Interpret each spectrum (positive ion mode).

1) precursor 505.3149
119.0849	3361 C9H11+
133.0978	3366
143.0860	2690 C11H11+
145.1015	4619 C11H13+
159.1169	6850 C12H15+
171.1168	4250 C13H15+
173.1319	4006 C13H17+
183.1146	3491
185.1302	4897
187.1464	3994
197.1293	9999
199.1457	3794
203.1435	2588 C14H19O+
225.1107	4394 C12H17O4+
243.1355	4355
261.1490	5829 C16H21O3+
301.1781	5317 C19H25O3+
451.2803	2658
Annotation: Ion formula C29H45O7+; adduct and structure open. (p = 0.99). RT 4.4 min.
Chance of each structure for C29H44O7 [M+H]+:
COC(=O)CCC(C)C1CCC2C3C(OC(C)=O)CC4CC(OC(C)=O)CCC4(C)C3CC(=O)C12C (5%)
COC(=O)CCC(C)C1CCC2C3C(OC(C)=O)CC4C(OC(C)=O)C(=O)CCC4(C)C3CCC12C (4%)
COC(=O)CCC(C)C1CCC2C3CCC4CC(OC(C)=O)CCC4(C)C3C(=O)C(OC(C)=O)C12C (4%)
none of these (87%)

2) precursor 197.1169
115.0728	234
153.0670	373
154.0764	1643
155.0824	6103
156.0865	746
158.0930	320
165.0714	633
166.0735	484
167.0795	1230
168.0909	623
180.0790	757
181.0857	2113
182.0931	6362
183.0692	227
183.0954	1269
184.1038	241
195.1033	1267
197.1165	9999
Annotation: Best ion formula, uncertain: C14H14N+. The selected precursor is its M+1 isotope peak. RT 4.6 min.

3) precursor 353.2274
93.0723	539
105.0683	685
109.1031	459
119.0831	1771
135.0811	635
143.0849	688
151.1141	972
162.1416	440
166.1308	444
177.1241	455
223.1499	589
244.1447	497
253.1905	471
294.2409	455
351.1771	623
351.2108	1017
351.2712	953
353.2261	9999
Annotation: Fragments with one fitting formula: 135.0811 C9H11O+. Formula: undetermined. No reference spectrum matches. RT 4.7 min.

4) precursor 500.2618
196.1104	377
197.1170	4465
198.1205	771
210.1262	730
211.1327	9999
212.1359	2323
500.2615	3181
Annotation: [M+H]+ of C31H34N2O4; a weak lead is COC(=O)C=Cc1cccc(N(Cc2ccc(-c3ccc(N(C)C)cc3)cc2)C(=O)C2CCCOC2)c1 or something close to it. The selected precursor is its M+1 isotope peak. (p = 0.50). RT 4.7 min.

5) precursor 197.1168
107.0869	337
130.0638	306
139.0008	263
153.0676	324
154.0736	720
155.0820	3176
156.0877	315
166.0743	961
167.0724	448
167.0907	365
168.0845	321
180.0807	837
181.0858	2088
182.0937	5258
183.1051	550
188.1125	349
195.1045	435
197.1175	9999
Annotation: Best ion formula, uncertain: C14H14N+. The selected precursor is its M+1 isotope peak. RT 4.8 min.

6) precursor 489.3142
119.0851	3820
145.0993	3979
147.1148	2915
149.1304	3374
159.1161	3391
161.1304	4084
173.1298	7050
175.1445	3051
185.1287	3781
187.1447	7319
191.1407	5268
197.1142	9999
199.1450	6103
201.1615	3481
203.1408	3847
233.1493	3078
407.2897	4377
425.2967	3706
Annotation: Precursor loses CH2O2 + H2O to 425.2967. Fragments with one fitting formula: 119.0851 C9H11+. Formula: undetermined. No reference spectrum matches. RT 4.9 min.

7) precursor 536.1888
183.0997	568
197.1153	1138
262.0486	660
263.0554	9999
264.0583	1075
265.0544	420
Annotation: Ranked ion formulas (unconfirmed): C27H31NNaO9+, score 0.27. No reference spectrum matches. RT 4.9 min.

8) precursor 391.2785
105.0691	1639 C8H9+
131.0840	1439
133.0998	2964
135.1155	1509
145.0985	2058
147.1148	1661
159.1145	6894
161.1303	2154
173.1293	2290
177.1241	1220 C10H18NaO+
185.1301	1080
195.1354	1040 C10H20NaO2+
199.1450	2429
213.1609	2002
337.2469	2481
355.2573	9999
356.2603	2042
373.2686	1705 C22H38NaO3+ loss of H2O
Annotation: Best ion formula, uncertain: C22H40NaO4+. This scan alone may not settle the call. (p = 0.50). RT 5.0 min.

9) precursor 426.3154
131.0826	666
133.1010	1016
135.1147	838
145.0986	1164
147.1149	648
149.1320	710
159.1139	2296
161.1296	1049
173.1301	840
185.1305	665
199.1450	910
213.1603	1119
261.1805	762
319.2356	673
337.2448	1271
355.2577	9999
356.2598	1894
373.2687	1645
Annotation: Fragments with one fitting formula: 149.1320 C11H17+, 133.1010 C10H13+. Formula: undetermined. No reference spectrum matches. RT 5.0 min.

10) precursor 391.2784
105.0694	1410 C8H9+
119.0843	1448
121.0993	1391
131.0843	1841
133.0998	3466
135.1153	2237
145.0995	2527
147.1137	2380
159.1146	6786
161.1298	2661
173.1301	2446
185.1285	1315
195.1355	1440 C10H20NaO2+
199.1447	2362
213.1595	2420
337.2469	2357
355.2575	9999
356.2628	1761
Annotation: Best ion formula, uncertain: C22H40NaO4+. This scan alone may not settle the call. (p = 0.51). RT 5.0 min.

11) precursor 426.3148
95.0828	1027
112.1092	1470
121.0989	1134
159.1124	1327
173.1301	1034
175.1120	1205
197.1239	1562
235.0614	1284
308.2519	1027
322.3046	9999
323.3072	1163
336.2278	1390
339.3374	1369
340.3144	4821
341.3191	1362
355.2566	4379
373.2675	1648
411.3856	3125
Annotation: Precursor loses C3H2O3 to 340.3144. Formula: undetermined. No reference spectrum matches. RT 5.0 min.

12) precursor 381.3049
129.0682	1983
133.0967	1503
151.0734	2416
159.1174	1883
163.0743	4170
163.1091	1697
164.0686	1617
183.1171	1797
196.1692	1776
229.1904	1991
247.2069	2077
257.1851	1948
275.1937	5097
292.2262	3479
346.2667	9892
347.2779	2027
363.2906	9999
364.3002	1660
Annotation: Precursor loses H2O + NH3 to 346.2667. Fragments with one fitting formula: 159.1174 C12H15+, 133.0967 C5H13N2O2+. Formula: undetermined. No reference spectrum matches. RT 5.1 min.

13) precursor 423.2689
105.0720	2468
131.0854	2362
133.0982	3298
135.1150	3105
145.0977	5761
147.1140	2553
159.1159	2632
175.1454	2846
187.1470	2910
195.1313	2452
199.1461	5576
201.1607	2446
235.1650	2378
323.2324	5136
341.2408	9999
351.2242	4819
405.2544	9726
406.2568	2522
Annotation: Fragments with one fitting formula: 131.0854 C10H11+. Formula: undetermined. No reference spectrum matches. RT 5.1 min.

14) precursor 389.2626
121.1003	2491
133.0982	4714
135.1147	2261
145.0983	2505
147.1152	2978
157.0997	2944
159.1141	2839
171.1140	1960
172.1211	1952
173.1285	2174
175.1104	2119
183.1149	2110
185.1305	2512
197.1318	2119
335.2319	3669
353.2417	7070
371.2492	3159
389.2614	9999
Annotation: Precursor loses 2 H2O to 353.2417, 3 H2O to 335.2319. Formula: undetermined. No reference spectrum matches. RT 5.2 min.

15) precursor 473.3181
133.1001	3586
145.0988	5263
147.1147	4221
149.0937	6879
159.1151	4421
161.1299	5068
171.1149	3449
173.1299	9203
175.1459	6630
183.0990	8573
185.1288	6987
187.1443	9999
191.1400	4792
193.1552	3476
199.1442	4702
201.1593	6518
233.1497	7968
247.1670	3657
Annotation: Formula: undetermined. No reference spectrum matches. RT 5.3 min.

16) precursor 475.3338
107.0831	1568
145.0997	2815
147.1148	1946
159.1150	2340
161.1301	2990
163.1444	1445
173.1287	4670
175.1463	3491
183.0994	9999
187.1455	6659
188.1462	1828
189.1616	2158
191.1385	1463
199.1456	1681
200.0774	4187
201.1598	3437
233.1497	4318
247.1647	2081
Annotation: Formula: undetermined. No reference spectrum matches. RT 5.3 min.

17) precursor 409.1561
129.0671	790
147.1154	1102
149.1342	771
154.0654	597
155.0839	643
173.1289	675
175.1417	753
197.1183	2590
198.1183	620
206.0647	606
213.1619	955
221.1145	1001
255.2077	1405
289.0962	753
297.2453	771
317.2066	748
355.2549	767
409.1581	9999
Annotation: Formula: undetermined. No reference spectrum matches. RT 5.3 min.

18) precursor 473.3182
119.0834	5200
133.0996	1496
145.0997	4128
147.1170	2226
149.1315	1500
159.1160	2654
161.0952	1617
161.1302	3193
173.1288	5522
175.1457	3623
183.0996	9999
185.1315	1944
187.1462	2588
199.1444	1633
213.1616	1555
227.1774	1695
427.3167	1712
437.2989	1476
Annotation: Precursor loses 2 H2O to 437.2989. Fragments with one fitting formula: 147.1170 C11H15+. Formula: undetermined. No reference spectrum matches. RT 5.3 min.

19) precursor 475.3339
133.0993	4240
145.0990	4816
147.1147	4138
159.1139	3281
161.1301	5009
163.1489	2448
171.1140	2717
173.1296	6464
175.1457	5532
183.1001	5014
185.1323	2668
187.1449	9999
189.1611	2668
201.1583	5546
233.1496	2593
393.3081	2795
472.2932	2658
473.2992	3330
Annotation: Fragments with one fitting formula: 163.1489 C12H19+. Formula: undetermined. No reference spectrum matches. RT 5.4 min.

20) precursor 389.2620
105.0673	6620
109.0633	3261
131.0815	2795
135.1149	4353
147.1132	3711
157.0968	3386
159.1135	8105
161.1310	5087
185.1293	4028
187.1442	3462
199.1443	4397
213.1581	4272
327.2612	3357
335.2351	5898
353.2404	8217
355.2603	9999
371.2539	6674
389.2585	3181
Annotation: Precursor loses H2O to 371.2539, 2 H2O to 353.2404. Formula: undetermined. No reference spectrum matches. RT 5.5 min.

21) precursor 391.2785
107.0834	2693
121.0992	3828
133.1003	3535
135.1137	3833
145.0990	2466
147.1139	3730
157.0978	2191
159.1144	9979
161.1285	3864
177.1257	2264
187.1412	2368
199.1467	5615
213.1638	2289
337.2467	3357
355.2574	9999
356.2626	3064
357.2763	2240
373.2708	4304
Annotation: Precursor loses 2 H2O to 355.2574, 3 H2O to 337.2467. Formula: undetermined. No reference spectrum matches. RT 5.5 min.

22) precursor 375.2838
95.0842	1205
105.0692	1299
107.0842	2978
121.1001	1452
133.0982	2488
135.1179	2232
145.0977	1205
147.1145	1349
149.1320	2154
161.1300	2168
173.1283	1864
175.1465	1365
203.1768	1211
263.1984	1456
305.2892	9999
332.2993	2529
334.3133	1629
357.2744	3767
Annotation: Precursor loses H2O to 357.2744. Fragments with one fitting formula: 149.1320 C11H17+, 135.1179 C10H15+. Formula: undetermined. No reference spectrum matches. RT 5.5 min.

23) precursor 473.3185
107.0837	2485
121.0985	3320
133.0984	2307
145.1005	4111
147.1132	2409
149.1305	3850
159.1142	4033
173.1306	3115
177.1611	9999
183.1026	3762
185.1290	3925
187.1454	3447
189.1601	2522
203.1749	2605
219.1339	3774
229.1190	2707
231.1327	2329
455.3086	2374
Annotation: Precursor loses H2O to 455.3086. Formula: undetermined. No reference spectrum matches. RT 5.6 min.

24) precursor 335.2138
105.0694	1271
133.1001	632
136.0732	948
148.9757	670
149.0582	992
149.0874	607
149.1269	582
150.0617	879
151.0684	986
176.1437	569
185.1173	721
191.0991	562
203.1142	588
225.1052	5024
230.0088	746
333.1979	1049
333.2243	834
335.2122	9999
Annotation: Fragments with one fitting formula: 105.0694 C8H9+. Formula: undetermined. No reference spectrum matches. RT 5.7 min.

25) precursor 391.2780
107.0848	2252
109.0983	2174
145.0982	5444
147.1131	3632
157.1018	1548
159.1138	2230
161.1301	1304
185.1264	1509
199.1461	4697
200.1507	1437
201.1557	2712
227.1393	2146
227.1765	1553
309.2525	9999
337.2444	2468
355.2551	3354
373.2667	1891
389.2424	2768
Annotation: Precursor loses H2O to 373.2667. Fragments with one fitting formula: 157.1018 C12H13+. Formula: undetermined. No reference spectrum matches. RT 5.7 min.

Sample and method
Sample origin: Mus musculus
MS platform: impact
Sample: method: C18 RP-UHPLC, Bruker Maxis Impact, positive ESI; health: healthy; material: caecum tissue; extract: methanol-water (1:1)
Project: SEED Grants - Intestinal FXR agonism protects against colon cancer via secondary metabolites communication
Tags: SEED Grants, Mouse, GNPS, Metabolomics
